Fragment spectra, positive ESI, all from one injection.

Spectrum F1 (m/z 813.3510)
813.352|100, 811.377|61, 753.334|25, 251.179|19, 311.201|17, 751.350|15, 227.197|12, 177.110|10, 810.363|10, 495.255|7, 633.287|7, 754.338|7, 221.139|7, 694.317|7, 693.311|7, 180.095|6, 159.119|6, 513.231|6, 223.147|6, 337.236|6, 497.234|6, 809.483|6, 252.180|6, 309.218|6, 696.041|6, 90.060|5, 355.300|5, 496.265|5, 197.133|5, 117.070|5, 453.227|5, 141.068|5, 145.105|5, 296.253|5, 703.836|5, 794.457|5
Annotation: Tentative composition C37H58NaO18+. RT = 5.7 min

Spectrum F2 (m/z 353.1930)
353.193|100 [C17H30NaO6+ (precursor)], 293.173|14, 351.212|9, 95.086|6 [C7H11+], 151.149|3 [C11H19+], 291.194|3, 294.174|2, 292.197|2, 331.194|2, 81.072|2, 332.199|1, 123.118|1, 121.103|1, 351.168|1, 233.187|1 [C14H26NaO+ (loss of C3H4O5)], 351.269|1, 271.192|1, 179.091|1 [C7H15O5+ (loss of C10H15NaO)], 313.189|1, 202.108|1, 124.935|1, 349.133|1, 97.065|1 [C6H9O+], 295.170|1, 313.296|1, 344.043|1, 179.135|1, 237.150|1, 351.077|1, 96.091|1, 164.067|1, 307.117|1, 188.150|1, 132.090|1, 233.155|1, 259.167|1 [C15H24NaO2+ (loss of C2H6O4)]
Annotation: Tentative composition C17H30NaO6+. A better scan would help confirm this. RT = 5.7 min

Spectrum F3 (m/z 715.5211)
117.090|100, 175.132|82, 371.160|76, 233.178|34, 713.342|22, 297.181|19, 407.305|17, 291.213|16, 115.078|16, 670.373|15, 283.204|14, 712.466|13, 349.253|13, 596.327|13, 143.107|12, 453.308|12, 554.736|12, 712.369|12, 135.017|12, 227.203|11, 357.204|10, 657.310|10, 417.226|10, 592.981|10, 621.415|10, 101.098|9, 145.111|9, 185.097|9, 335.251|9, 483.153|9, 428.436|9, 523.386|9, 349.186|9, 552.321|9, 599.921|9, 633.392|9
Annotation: Composition C36H75O13+; not identified further. A better scan would help confirm this. RT = 5.6 min

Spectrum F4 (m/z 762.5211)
199.169|100 [C12H23O2+ (*CCOC(=O)CCCCCCCCC)], 762.522|60 [C36H76NO15+ (precursor)], 200.172|13, 133.087|9, 745.493|7 [C36H73O15+ (loss of NH3)], 89.061|7, 177.114|5, 746.495|3
Annotation: [M+NH4]+ of C36H72O15, probably CCCCCCCCCC(=O)OCCOCCOCCOCCOCCOCCOCCOCCOCCOCCOCCOCCOCCO. Class: Fatty Acyls. RT = 5.7 min.
Chance of each structure for C36H72O15 [M+NH4]+: CCCCCCCCCC(=O)OCCOCCOCCOCCOCCOCCOCCOCCOCCOCCOCCOCCOCCO: 0.73 | not listed: 0.27

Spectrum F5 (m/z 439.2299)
439.230|100 [C21H36NaO8+ (precursor)], 379.209|15 [C19H32NaO6+ (loss of C2H4O2)], 319.187|8 [C17H28NaO4+ (loss of C4H8O4)], 437.252|6, 121.103|5, 177.162|5, 380.210|4, 95.086|2, 259.167|2 [C15H24NaO2+ (loss of C6H12O6)], 379.175|2, 135.117|2 [C10H15+], 320.190|2, 178.166|2, 437.328|2, 423.323|1, 297.201|1 [C15H30NaO4+ (loss of C6H6O4)], 199.171|1, 377.225|1, 93.067|1, 437.198|1, 160.116|1, 195.174|1 [C13H23O+], 107.085|1 [C8H11+], 123.115|1, 131.090|1, 380.174|1, 317.210|1 [C20H29O3+ (loss of CH7NaO5)], 379.108|1, 98.104|1, 159.120|1, 260.172|1, 261.229|1, 371.296|1, 410.394|1, 85.101|1, 149.132|1
Annotation: Tentative composition C21H36NaO8+. A better scan would help confirm this. RT = 5.8 min

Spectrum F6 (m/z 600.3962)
199.170|100 [C12H23O2+], 600.396|52 [C28H58NO12+ (precursor)], 200.173|11, 547.343|8, 583.369|7 [C28H55O12+ (loss of NH3)], 133.087|6, 103.039|6 [C4H7O3+], 584.368|4, 89.059|3, 303.233|3, 597.286|3, 145.105|3, 598.350|3, 227.198|3, 103.079|3, 597.326|3, 597.365|3, 199.134|3, 147.066|2, 120.085|2, 177.112|2, 191.088|2, 299.203|2, 331.250|2, 243.192|2, 357.198|2, 119.085|2
Annotation: Tentative composition C28H58NO12+. A better scan would help confirm this. RT = 5.8 min

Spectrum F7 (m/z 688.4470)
199.170|100 [C12H23O2+], 688.445|21 [C32H66NO14+ (precursor)], 349.177|20 [C23H25O3+], 89.059|16 [C4H9O2+], 133.085|12, 605.420|12, 671.422|8 [C32H63O14+ (loss of NH3)], 243.155|8, 364.198|7, 606.427|7, 367.196|7 [C16H31O9+], 329.200|6, 103.037|6, 161.122|6, 319.224|5, 686.416|5, 672.419|5 [C31H62NO14+ (loss of CH4)], 686.507|5, 237.135|5, 243.191|5, 338.187|5, 147.116|4 [C11H15+], 355.727|4, 420.236|4, 230.135|4, 221.141|4, 673.040|4, 195.103|4, 469.317|4, 178.123|4, 199.130|4, 447.241|4, 191.068|4, 307.147|4, 371.188|4, 325.278|4
Annotation: Tentative composition C32H66NO14+. RT = 5.8 min

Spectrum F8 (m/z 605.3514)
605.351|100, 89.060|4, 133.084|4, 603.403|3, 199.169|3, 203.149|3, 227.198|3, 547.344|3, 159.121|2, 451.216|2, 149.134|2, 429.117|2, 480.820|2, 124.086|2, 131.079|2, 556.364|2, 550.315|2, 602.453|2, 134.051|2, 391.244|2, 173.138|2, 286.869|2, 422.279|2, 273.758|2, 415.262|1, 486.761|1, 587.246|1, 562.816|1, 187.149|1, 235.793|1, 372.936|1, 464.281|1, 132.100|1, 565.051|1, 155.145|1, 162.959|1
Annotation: Composition C28H54NaO12+; not identified further. A better scan would help confirm this. RT = 5.8 min

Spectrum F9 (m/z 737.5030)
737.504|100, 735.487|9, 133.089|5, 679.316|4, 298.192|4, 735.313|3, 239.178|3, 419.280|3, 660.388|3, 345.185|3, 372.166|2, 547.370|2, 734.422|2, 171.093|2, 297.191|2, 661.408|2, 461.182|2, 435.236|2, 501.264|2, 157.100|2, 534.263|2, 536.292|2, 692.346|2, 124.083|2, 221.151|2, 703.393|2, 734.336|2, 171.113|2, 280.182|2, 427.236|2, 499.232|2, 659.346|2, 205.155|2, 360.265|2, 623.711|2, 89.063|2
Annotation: Tentative composition C36H74NaO13+. This ion alone may not settle the call. RT = 5.6 min

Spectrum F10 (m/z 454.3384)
199.169|100 [C12H23O2+ (*CCOC(=O)CCCCCCCCC)], 437.312|18 [C22H45O8+ (loss of NH3)], 200.172|12, 454.337|10 [C22H48NO8+ (precursor)], 438.313|4, 133.085|2
Annotation: [M+NH4]+ of C22H44O8, probably CCCCCCCCCC(=O)OCCOCCOCCOCCOCCOCCO. Class: Fatty Acyls. RT = 5.7 min.
Chance of each structure for C22H44O8 [M+NH4]+: CCCCCCCCCC(=O)OCCOCCOCCOCCOCCOCCO: 0.77 | not listed: 0.23

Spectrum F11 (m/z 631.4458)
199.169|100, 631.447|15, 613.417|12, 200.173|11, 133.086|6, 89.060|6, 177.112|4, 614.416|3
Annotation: Small ions: 89.060 C4H9O2+. RT = 5.7 min

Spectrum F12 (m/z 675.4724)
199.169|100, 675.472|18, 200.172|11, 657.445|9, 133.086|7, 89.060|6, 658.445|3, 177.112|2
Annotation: [M+NH4]+ of C32H64O13; best candidate, uncertain: CCCCCCCCCC(=O)OCCOCCOCCOCCOCCOCCOCCOCCOCCOCCOCCO. The selected precursor is its M+1 isotope peak. RT = 5.7 min

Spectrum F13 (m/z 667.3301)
667.329|100 [C32H52NaO13+ (precursor)], 227.178|44 [C17H23+], 664.354|36, 607.304|35, 327.198|35, 199.168|30 [C12H23O2+], 341.216|29 [C15H33O8+], 665.313|26, 133.085|24, 664.433|23, 547.286|22, 608.317|22, 177.111|20, 359.233|19, 487.264|19 [C26H40NaO7+ (loss of C6H12O6)], 665.365|19, 345.207|17 [C21H29O4+], 89.061|16, 609.288|16, 427.247|14, 609.335|14, 287.204|14, 665.426|13, 360.226|13 [C20H33NaO4+•], 665.454|13, 95.086|12 [C7H11+], 129.066|12, 171.137|12 [C10H19O2+], 309.185|12 [C21H25O2+], 131.085|12 [C10H11+], 549.273|11, 588.325|11 [C31H49NaO9+•], 91.058|11, 610.297|10, 293.160|9 [C13H25O7+], 346.206|9
Annotation: Tentative composition C32H52NaO13+. RT = 5.8 min

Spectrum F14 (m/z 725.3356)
725.335|100 [C34H54NaO15+ (precursor)], 665.312|35 [C32H50NaO13+ (loss of C2H4O2)], 605.288|20, 485.257|12 [C21H41O12+], 666.330|10, 723.345|8, 171.116|8 [C13H15+], 119.083|8, 157.103|8, 187.144|8, 147.118|7, 267.210|7 [C20H27+], 185.133|7 [C14H17+], 155.104|6 [C7H16NaO2+], 667.310|6, 607.279|6, 166.088|6, 132.079|6, 606.305|6 [C32H46O11+•], 189.164|5 [C14H21+], 608.301|5, 144.095|5, 285.183|5, 545.254|5 [C24H42NaO12+ (loss of C10H12O3)], 723.415|5, 177.113|5, 308.208|5, 373.710|4, 487.229|4 [C25H36NaO8+], 616.760|4, 721.423|4, 113.057|4 [C4H10NaO2+], 575.412|4, 227.201|4 [C14H27O2+], 131.079|4, 203.999|4
Annotation: Tentative composition C34H54NaO15+. A better scan would help confirm this. RT = 5.6 min

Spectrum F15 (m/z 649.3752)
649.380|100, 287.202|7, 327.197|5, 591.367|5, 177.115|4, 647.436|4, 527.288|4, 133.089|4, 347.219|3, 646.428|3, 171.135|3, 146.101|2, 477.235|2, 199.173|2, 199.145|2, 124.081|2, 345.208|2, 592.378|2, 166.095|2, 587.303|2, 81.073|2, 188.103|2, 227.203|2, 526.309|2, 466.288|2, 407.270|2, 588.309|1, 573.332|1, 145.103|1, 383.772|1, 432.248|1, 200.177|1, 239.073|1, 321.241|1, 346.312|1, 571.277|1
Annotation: Tentative composition C30H58NaO13+. A better scan would help confirm this. RT = 5.8 min

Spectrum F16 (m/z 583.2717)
583.272|100 [C27H44NaO12+ (precursor)], 199.170|49 [C12H23O2+], 201.163|24 [C15H21+], 523.252|23, 581.291|15, 463.228|12 [C23H36NaO8+ (loss of C4H8O4)], 524.253|9, 159.117|6 [C12H15+], 403.214|6 [C16H35O11+ (loss of C11H9NaO)], 569.388|6, 145.103|5, 202.168|5, 131.085|5 [C10H11+], 464.235|4, 147.117|4 [C11H15+], 343.191|4, 117.070|4 [C9H9+], 89.060|3 [C4H9O2+], 227.204|3, 461.252|3, 521.270|3 [C26H42NaO9+ (loss of CH2O3)], 200.174|3, 95.085|3 [C7H11+], 109.101|2 [C8H13+], 570.386|2, 404.212|2, 503.278|2, 173.130|2, 261.191|2, 161.129|2, 283.163|2, 522.267|2, 133.085|1, 402.224|1, 123.117|1, 341.176|1
Annotation: Tentative composition C27H44NaO12+. RT = 5.7 min

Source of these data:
Organism or sample type: Homo sapiens
Acquired on: maXis impact HD
Material: stool (fecal swab)
Extract: 90% ethanol-water
Method: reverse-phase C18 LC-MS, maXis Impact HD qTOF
Data set: American Gut Phase 1 - Metabolomics
